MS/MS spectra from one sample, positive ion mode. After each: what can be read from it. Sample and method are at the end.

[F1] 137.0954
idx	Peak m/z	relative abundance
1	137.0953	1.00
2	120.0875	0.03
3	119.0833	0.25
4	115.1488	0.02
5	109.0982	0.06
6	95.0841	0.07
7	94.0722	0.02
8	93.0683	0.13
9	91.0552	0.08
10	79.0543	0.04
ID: The ion is C9H13O+. A better scan would help confirm this. Retention time: 2.3 min.

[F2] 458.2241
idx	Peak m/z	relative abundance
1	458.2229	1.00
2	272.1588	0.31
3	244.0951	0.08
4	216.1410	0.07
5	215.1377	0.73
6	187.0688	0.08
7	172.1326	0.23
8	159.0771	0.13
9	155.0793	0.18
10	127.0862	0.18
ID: Best ion formula, uncertain: C19H32N5O8+. Likely class: Polypeptides. Confidence 0.82. Retention time: 2.3 min.
Peaks: m/z 458.2229 C19H32N5O8+ precursor; m/z 272.1588 C12H22N3O4+; m/z 215.1377 C10H19N2O3+; m/z 187.0688 C5H9N5O3+•; m/z 172.1326 C9H18NO2+; m/z 155.0793 C5H9N5O+•; m/z 127.0862 C6H11N2O+

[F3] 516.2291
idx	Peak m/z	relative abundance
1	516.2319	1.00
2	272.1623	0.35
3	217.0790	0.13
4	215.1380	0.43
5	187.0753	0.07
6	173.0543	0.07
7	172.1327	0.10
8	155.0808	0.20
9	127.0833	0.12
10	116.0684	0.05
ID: Small ions: 173.0543 C6H9N2O4+. Retention time: 2.3 min.

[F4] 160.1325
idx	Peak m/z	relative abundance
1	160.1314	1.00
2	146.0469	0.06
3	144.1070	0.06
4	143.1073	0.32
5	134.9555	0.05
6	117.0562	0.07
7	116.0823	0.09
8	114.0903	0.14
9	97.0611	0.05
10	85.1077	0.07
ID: Ranked ion formulas (unconfirmed): C8H18NO2+ (35% of fragment height). Top candidate: [M+H]+ of C8H17NO2. Under C8H18NO2+: main product ions: 143.1073 C8H15O2+, 114.0903 C6H12NO+. Losses from the precursor: C2H6O to 114.0903. Retention time: 2.3 min.

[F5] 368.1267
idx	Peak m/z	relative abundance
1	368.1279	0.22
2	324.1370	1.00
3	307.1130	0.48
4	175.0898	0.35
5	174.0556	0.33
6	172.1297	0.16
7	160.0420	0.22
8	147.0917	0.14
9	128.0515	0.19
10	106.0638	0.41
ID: Best ion formula, uncertain: C16H22N3O5S+. Confidence 0.57. Retention time: 2.3 min.
Peaks: m/z 368.1279 C16H22N3O5S+ precursor; m/z 324.1370 C15H22N3O3S+ loss of CO2; m/z 175.0898 C7H15N2OS+; m/z 174.0556 C10H8NO2+; m/z 160.0420 C6H10NO2S+; m/z 147.0917 C9H11N2+
Ranked candidates for C16H21N3O5S [M+H]+: CC1(C)SC(C(NC(=O)C(N)c2ccccc2)C(=O)O)NC1C(=O)O (0.39); not listed (0.61)

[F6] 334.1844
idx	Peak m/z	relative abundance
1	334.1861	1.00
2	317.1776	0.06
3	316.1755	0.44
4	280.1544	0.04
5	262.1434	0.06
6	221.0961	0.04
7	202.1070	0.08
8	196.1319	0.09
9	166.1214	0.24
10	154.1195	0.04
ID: Ion C15H28NO7+, likely [M+H]+ of C15H27NO7; structure open. Confidence 0.86. Retention time: 2.3 min.
Peaks: m/z 334.1861 C15H28NO7+ precursor; m/z 316.1755 C15H26NO6+ loss of H2O; m/z 280.1544 C15H22NO4+ loss of 3 H2O; m/z 262.1434 C15H20NO3+ loss of H8O4; m/z 202.1070 C9H16NO4+; m/z 196.1319 C11H18NO2+; m/z 166.1214 C10H16NO+

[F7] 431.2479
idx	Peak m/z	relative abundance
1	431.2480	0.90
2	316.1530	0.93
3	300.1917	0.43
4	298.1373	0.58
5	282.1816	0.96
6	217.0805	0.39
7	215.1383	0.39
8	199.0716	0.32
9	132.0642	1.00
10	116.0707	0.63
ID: Ion C19H35N4O7+, likely [M+H]+ of C19H34N4O7; structure open. A better scan would help confirm this. Confidence 0.75. Retention time: 2.3 min.
Peaks: m/z 431.2480 C19H35N4O7+ precursor; m/z 316.1530 C18H22NO4+; m/z 300.1917 C14H26N3O4+; m/z 298.1373 C13H20N3O5+; m/z 282.1816 C14H24N3O3+; m/z 217.0805 C8H13N2O5+; m/z 215.1383 C10H19N2O3+; m/z 199.0716 C8H11N2O4+; m/z 116.0707 C5H10NO2+

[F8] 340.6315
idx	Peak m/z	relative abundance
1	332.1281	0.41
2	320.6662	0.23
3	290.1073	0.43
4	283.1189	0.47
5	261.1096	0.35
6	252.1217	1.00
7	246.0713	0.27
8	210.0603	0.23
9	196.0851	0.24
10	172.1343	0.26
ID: Unassigned. Retention time: 2.3 min.

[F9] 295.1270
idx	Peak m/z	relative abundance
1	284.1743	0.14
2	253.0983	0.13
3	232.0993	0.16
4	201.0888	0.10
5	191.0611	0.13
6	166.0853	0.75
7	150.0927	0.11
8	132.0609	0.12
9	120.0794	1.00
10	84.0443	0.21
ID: Best ion formula, uncertain: C14H19N2O5+. Retention time: 2.4 min.

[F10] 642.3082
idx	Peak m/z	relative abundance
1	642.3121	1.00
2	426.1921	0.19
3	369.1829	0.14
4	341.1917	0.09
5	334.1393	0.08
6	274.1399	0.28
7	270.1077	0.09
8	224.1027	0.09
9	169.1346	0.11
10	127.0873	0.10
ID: Ion C27H44N7O11+, likely [M+H]+ of C27H43N7O11; structure open. A better scan would help confirm this. Confidence 0.72. Retention time: 2.4 min.
Peaks: m/z 642.3121 C27H44N7O11+ precursor; m/z 224.1027 C10H14N3O3+; m/z 127.0873 C6H11N2O+

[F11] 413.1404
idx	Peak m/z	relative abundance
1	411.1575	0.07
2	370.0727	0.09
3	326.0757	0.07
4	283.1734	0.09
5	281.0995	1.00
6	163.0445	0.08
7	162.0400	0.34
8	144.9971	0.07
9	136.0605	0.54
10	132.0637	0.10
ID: Likely N6-Threonylcarbamoyladenosine, CC(O)C(NC(=O)Nc1ncnc2c1ncn2C1OC(CO)C(O)C1O)C(=O)O or a close isomer (C15H20N6O8, [M+H]+). Likely class: Purine nucleosides. Confidence 0.74. Retention time: 2.4 min.
Peaks: m/z 281.0995 C10H13N6O4+; m/z 144.9971 CH5O8+; m/z 136.0605 C4H10NO4+
Ranked candidates for C15H20N6O8 [M+H]+: N6-Threonylcarbamoyladenosine, CC(O)C(NC(=O)Nc1ncnc2c1ncn2C1OC(CO)C(O)C1O)C(=O)O (0.45); CC(O)C(NC(=O)Nc1ncnc2c1ncn2C1(CO)OCC(O)C1O)C(=O)O (0.04); CC(O)C(NC(=O)Nc1ncnc2c1ncn2C1(O)COC(CO)C1O)C(=O)O (0.03); not listed (0.48)

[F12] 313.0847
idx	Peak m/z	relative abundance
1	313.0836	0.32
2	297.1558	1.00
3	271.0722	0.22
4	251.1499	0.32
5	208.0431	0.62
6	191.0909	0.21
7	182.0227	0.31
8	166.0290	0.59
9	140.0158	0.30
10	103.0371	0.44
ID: Best ion formula, uncertain: C13H17N2O5S+. Retention time: 2.4 min.

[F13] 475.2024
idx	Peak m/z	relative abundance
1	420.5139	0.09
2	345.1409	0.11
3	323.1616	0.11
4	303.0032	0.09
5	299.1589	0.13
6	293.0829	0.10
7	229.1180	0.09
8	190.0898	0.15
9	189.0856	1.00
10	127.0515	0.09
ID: No annotation. Retention time: 2.4 min.

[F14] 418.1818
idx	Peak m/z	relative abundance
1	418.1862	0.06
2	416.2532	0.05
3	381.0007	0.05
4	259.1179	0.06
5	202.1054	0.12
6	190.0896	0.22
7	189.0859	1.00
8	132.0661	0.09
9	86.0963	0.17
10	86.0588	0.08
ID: Small ions: 132.0661 C5H10NO3+, 86.0963 C5H12N+. Retention time: 2.4 min.

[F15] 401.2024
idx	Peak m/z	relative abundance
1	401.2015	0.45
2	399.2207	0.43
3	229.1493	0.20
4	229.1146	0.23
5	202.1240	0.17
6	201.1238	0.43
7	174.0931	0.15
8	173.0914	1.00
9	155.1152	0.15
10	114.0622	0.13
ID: Ion C17H29N4O7+, likely [M+H]+ of C17H28N4O7; structure open. Likely class: Carboxylic acids and derivatives. A better scan would help confirm this. Confidence 0.87. Retention time: 2.4 min.
Peaks: m/z 401.2015 C17H29N4O7+ precursor; m/z 229.1146 C5H17N4O6+; m/z 201.1238 C9H17N2O3+; m/z 173.0914 C7H13N2O3+

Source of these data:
Source: Homo sapiens
Acquired on: maXis impact HD
Method: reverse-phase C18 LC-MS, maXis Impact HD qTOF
Material: stool (fecal swab)
Extract: 90% ethanol-water
Data set: American Gut Phase 1 - Metabolomics
